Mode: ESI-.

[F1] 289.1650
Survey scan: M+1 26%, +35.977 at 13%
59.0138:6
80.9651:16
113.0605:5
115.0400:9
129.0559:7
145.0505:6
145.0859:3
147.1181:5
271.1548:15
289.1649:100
Ion C14H25O6-, likely [M-H]- of C14H26O6; structure open. tR 203 s. Collision energy 30.
Annotated peaks: m/z 289.1649 precursor; m/z 271.1548 C14H23O5- (loss of H2O); m/z 147.1181 C11H15-; m/z 145.0859 C7H13O3-; m/z 145.0505 C6H9O4-; m/z 129.0559 C6H9O3-; m/z 115.0400 C5H7O3-; m/z 113.0605 C6H9O2-; m/z 59.0138 C2H3O2-

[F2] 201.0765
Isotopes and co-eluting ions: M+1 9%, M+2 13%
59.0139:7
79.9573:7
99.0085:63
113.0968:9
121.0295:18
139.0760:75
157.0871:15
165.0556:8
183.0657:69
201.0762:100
[M-H]- of C9H14O5; best candidate, uncertain: 4-oxononanedioic acid, O=C(O)CCCCC(=O)CCC(=O)O. Likely class: Keto acids and derivatives. tR 203 s. Collision energy 30.
Candidates for C9H14O5 [M-H]-, with the chance of each: 4-oxononanedioic acid, O=C(O)CCCCC(=O)CCC(=O)O (67%); none of these (33%)
Annotated peaks: m/z 201.0762 precursor; m/z 183.0657 C9H11O4- (loss of H2O); m/z 165.0556 C9H9O3- (loss of 2 H2O); m/z 157.0871 C8H13O3- (loss of CO2); m/z 139.0760 C8H11O2- (loss of CH2O3); m/z 121.0295 C7H5O2- (loss of C2H8O3); m/z 113.0968 C7H13O- (loss of C2O4); m/z 99.0085 C4H3O3-; m/z 59.0139 C2H3O2-

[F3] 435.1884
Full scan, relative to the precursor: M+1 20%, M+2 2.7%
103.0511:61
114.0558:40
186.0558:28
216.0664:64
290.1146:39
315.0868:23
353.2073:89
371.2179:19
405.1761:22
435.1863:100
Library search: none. Formula: undetermined. tR 204 s. Collision energy 30.

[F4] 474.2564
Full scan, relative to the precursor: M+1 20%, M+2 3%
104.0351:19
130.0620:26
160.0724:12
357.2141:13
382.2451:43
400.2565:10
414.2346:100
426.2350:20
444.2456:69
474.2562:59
Tentative composition C20H36N5O8-. tR 204 s. Collision energy 30.
Annotated peaks: m/z 474.2562 precursor; m/z 444.2456 C19H34N5O7- (loss of CH2O); m/z 426.2350 C19H32N5O6- (loss of CH4O2); m/z 414.2346 C18H32N5O6- (loss of C2H4O2); m/z 400.2565 C18H34N5O5- (loss of C2H2O3); m/z 382.2451 C18H32N5O4- (loss of C2H4O4); m/z 357.2141 C16H29N4O5-; m/z 160.0724 C5H10N3O3-; m/z 130.0620 C4H8N3O2-; m/z 104.0351 C3H6NO3-

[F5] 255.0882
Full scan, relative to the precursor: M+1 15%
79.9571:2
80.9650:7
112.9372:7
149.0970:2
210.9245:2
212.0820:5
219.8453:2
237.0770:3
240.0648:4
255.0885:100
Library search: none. Formula: undetermined. Precursor loses H2O to 237.0770, HNCO to 212.0820. tR 206 s. Collision energy 30.

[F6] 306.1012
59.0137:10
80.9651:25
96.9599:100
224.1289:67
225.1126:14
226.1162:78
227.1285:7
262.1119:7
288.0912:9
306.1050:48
Ion formula C12H20NO6S-; adduct and structure open. This scan alone may not settle the call. The spectrum may be mixed. tR 208 s. Collision energy 30.
Annotated peaks: m/z 288.0912 C12H18NO5S- (loss of H2O); m/z 262.1119 C11H20NO4S- (loss of CO2); m/z 227.1285 C12H19O4- (loss of HNO2S); m/z 225.1126 C12H17O4- (loss of H3NO2S); m/z 224.1289 C12H18NO3- (loss of H2O3S); m/z 96.9599 HO4S-; m/z 80.9651 HO3S-; m/z 59.0137 C2H3O2-

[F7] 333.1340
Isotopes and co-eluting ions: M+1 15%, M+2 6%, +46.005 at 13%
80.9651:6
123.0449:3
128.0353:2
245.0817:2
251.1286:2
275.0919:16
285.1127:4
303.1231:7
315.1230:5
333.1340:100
Tentative composition C18H21O6-. tR 208 s. Collision energy 30.
Annotated peaks: m/z 333.1340 precursor; m/z 315.1230 C18H19O5- (loss of H2O); m/z 303.1231 C17H19O5- (loss of CH2O); m/z 285.1127 C17H17O4- (loss of CH4O2); m/z 275.0919 C15H15O5- (loss of C3H6O); m/z 251.1286 C14H19O4- (loss of C4H2O2); m/z 245.0817 C14H13O4- (loss of C4H8O2); m/z 123.0449 C7H7O2-

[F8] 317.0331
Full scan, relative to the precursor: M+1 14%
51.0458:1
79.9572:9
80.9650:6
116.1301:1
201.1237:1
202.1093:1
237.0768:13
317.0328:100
Tentative composition C12H13O8S-. tR 209 s. Collision energy 30.
Annotated peaks: m/z 317.0328 precursor; m/z 237.0768 C12H13O5- (loss of SO3); m/z 80.9650 HO3S-

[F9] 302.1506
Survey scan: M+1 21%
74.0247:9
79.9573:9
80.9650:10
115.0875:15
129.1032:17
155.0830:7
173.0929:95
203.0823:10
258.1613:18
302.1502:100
Likely Val-trp, CC(C)C(N)C(=O)NC(Cc1c[nH]c2ccccc12)C(=O)O or a close isomer (C16H21N3O3, [M-H]-). tR 209 s. Collision energy 30.
Candidates for C16H21N3O3 [M-H]-, with the chance of each: Val-trp, CC(C)C(N)C(=O)NC(Cc1c[nH]c2ccccc12)C(=O)O (84%); none of these (16%)
Annotated peaks: m/z 302.1502 precursor; m/z 258.1613 C15H20N3O- (loss of CO2); m/z 203.0823 C11H11N2O2- (loss of C5H9NO); m/z 173.0929 C7H13N2O3-; m/z 155.0830 C7H11N2O2-; m/z 129.1032 C6H13N2O-; m/z 115.0875 C5H11N2O-; m/z 74.0247 C2H4NO2-

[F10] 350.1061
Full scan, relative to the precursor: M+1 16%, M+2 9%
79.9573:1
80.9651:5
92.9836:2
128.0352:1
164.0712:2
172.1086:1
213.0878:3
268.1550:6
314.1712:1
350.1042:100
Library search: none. Formula: undetermined. tR 210 s. Collision energy 30.

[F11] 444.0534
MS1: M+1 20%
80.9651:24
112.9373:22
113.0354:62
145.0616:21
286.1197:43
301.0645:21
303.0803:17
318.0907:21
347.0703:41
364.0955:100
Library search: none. Formula candidates: C16H18N3O8S2- (73% of fragment height). The first would be C16H19N3O8S2 as [M-H]-. Assuming C16H18N3O8S2-: fragment formulas: 364.0955 C16H18N3O5S-, 347.0703 C16H15N2O5S-, 318.0907 C15H16N3O3S-, 303.0803 C15H15N2O3S-, 301.0645 C15H13N2O3S-, 286.1197 C15H16N3O3-, 145.0616 C5H9N2O3-, 113.0354 C4H5N2O2-, 112.9373 HO3S2-, 80.9651 HO3S-. tR 210 s. Collision energy 30.

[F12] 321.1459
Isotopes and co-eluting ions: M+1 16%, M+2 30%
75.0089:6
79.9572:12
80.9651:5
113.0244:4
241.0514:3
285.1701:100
Tentative composition C15H26ClO5-. Another ion of the same compound would help confirm this. tR 210 s. Collision energy 30.
Annotated peaks: m/z 285.1701 C15H25O5- (loss of HCl); m/z 75.0089 C2H3O3-

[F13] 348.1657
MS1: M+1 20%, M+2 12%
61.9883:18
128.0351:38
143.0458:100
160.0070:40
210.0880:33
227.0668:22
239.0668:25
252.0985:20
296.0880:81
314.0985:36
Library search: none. Formula: undetermined. tR 210 s. Collision energy 30.

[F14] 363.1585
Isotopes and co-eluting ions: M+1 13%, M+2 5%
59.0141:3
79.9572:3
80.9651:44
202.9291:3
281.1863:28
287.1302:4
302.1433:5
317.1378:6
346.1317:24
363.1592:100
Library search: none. Formula candidates: C15H27N2O6S- (69% of fragment height). The first would be C15H28N2O6S as [M-H]-. Assuming C15H27N2O6S-: fragments: 346.1317 C15H24NO6S-, 302.1433 C14H24NO4S-, 281.1863 C15H25N2O3-, 80.9651 HO3S-, 59.0141 C2H3O2-. Precursor loses NH3 to 346.1317. tR 210 s. Collision energy 30.

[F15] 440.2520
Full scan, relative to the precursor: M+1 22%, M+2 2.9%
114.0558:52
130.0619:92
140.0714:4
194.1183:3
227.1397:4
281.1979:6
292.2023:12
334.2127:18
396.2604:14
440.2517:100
Ion C20H34N5O6-, likely [M-H]- of C20H35N5O6; structure open. This scan alone may not settle the call. tR 211 s. Collision energy 30.
Annotated peaks: m/z 440.2517 precursor; m/z 396.2604 C19H34N5O4- (loss of CO2); m/z 334.2127 C18H28N3O3-; m/z 292.2023 C16H26N3O2-; m/z 281.1979 C14H25N4O2-; m/z 227.1397 C11H19N2O3-; m/z 140.0714 C7H10NO2-; m/z 130.0619 C4H8N3O2-; m/z 114.0558 C5H8NO2-

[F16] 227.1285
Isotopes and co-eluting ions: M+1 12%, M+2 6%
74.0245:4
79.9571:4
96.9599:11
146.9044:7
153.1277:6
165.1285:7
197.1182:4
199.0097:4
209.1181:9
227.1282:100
Ion formula C12H19O4-; adduct and structure open. May be an in-source fragment. tR 211 s. Collision energy 30.

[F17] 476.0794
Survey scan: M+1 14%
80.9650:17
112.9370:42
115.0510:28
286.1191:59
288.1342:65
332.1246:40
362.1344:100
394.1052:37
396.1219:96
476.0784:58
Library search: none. Formula candidates: C17H22N3O9S2- (84% of fragment height). Precursor loses SO3 to 396.1219. tR 212 s. Collision energy 30.

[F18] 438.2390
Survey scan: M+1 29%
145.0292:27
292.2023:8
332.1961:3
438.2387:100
Tentative composition C25H32N3O4-. tR 212 s. Collision energy 30.
Annotated peaks: m/z 438.2387 precursor; m/z 292.2023 C16H26N3O2-; m/z 145.0292 C9H5O2-

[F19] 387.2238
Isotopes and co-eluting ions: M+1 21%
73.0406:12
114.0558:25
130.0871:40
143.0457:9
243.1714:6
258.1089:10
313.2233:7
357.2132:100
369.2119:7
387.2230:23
Ion C17H31N4O6-, likely [M-H]- of C17H32N4O6; structure open. tR 212 s. Collision energy 30.
Annotated peaks: m/z 387.2230 precursor; m/z 357.2132 C16H29N4O5- (loss of CH2O); m/z 313.2233 C15H29N4O3- (loss of C2H2O3); m/z 258.1089 C10H16N3O5-; m/z 243.1714 C12H23N2O3-; m/z 143.0457 C5H7N2O3-; m/z 130.0871 C6H12NO2-; m/z 114.0558 C5H8NO2-; m/z 73.0406 C2H5N2O-

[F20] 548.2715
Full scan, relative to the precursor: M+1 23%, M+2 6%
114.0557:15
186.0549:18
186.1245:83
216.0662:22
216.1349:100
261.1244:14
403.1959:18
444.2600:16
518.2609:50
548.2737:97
Tentative composition C26H38N5O8-. tR 213 s. Collision energy 30.
Annotated peaks: m/z 548.2737 precursor; m/z 518.2609 C25H36N5O7- (loss of CH2O); m/z 403.1959 C17H29N3O8-•; m/z 261.1244 C14H17N2O3-; m/z 216.1349 C9H18N3O3-; m/z 216.0662 C12H10NO3-; m/z 186.1245 C8H16N3O2-; m/z 186.0549 C11H8NO2-; m/z 114.0557 C5H8NO2-

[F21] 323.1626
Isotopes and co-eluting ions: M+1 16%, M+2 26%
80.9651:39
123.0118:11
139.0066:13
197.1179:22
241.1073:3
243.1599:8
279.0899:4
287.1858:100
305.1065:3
Ion C15H28ClO5-, likely [M+Cl]- of C15H28O5; structure open. Another ion of the same compound would help confirm this. tR 215 s. Collision energy 30.
Annotated peaks: m/z 287.1858 C15H27O5- (loss of HCl); m/z 243.1599 C13H23O4- (loss of C2H5ClO)

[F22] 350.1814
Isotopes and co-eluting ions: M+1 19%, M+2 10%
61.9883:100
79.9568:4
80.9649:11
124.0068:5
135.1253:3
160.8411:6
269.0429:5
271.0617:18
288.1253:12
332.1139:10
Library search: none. Formula candidates: C15H28NO8- (27% of fragment height). tR 215 s. Collision energy 30.

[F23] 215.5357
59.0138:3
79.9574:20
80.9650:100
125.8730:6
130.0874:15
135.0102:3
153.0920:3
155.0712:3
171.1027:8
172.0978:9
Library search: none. Formula: undetermined. tR 217 s. Collision energy 30.

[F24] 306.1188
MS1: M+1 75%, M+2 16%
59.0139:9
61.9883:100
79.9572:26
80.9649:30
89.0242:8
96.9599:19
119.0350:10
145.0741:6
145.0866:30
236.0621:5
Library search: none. Formula: undetermined. tR 217 s. Collision energy 30.

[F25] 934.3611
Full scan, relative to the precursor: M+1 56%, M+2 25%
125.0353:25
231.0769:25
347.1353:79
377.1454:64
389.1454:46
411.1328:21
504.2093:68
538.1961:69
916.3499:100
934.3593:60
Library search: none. Formula: undetermined. Precursor loses H2O to 916.3499. tR 217 s. Collision energy 30.

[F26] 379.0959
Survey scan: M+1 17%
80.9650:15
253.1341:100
Tentative composition C17H19N2O6S-. Another ion of the same compound would help confirm this. tR 218 s. Collision energy 30.
Annotated peaks: m/z 253.1341 C16H17N2O-; m/z 80.9650 HO3S-

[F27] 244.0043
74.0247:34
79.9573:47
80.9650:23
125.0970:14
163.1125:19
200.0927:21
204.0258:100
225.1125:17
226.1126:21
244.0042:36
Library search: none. Formula: undetermined. The spectrum may be mixed. tR 218 s. Collision energy 30.

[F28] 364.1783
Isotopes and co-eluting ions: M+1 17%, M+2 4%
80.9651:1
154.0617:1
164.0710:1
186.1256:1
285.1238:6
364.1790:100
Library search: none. Formula candidates: C16H30NO6S- (86% of fragment height). tR 219 s. Collision energy 30.

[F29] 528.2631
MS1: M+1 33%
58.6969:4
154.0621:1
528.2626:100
Tentative composition C26H42NO8S-. This scan alone may not settle the call. tR 225 s. Collision energy 30.

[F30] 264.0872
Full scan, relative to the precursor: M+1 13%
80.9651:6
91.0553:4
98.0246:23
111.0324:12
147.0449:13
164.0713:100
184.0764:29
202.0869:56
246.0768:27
[M-H]- of C13H15NO5; best candidate, uncertain: N-succinyl-phenylalanine, O=C(O)CCC(=O)NC(Cc1ccccc1)C(=O)O. Likely class: Carboxylic acids and derivatives. tR 225 s. Collision energy 30.
Candidates for C13H15NO5 [M-H]-, with the chance of each: N-succinyl-phenylalanine, O=C(O)CCC(=O)NC(Cc1ccccc1)C(=O)O (69%); none of these (31%)
Annotated peaks: m/z 246.0768 C13H12NO4- (loss of H2O); m/z 202.0869 C12H12NO2- (loss of CH2O3); m/z 184.0764 C12H10NO- (loss of CH4O4); m/z 164.0713 C9H10NO2-; m/z 147.0449 C9H7O2-; m/z 111.0324 C5H5NO2-•; m/z 98.0246 C4H4NO2-; m/z 91.0553 C7H7-

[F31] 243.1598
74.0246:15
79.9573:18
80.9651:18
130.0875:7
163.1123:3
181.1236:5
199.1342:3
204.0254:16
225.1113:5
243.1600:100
Tentative composition C13H23O4-. The spectrum may be mixed. tR 225 s. Collision energy 30.

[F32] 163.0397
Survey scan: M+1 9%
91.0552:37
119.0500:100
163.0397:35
[M-H]- of C9H8O3; a weak lead is 3-hydroxycinnamic acid, O=C(O)C=Cc1cccc(O)c1 or something close to it. tR 225 s. Collision energy 30.
Candidates for C9H8O3 [M-H]-, with the chance of each: 3-hydroxycinnamic acid, O=C(O)C=Cc1cccc(O)c1 (41%); Cc1ccc(O)c2c1COC2=O (8%); none of these (51%)
Annotated peaks: m/z 163.0397 precursor; m/z 119.0500 C8H7O- (loss of CO2); m/z 91.0552 C7H7- (loss of C2O3)

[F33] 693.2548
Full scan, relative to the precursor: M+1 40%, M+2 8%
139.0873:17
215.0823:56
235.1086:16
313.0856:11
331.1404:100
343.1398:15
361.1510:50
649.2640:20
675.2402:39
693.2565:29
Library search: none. Formula candidates: C38H37N4O9- (79% of fragment height). Precursor loses CO2 to 649.2640. tR 225 s. Collision energy 30.

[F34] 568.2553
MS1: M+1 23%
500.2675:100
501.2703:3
Tentative composition C26H43NNaO9S-. Another ion of the same compound would help confirm this. tR 229 s. Collision energy 30.
Annotated peaks: m/z 500.2675 C25H42NO7S- (loss of CHNaO2)

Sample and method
Organism: Mus musculus
MS platform: Thermo Orbitrap Exploris 120
Study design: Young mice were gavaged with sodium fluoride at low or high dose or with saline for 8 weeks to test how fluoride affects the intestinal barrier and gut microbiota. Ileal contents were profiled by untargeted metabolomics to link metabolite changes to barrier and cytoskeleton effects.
Run details: strain: C57BL/6J; dose: 0 mg/kg; material: ileal contents; time: 8 weeks; treatment: saline control (gavage); extract: 80% methanol-water
Dataset: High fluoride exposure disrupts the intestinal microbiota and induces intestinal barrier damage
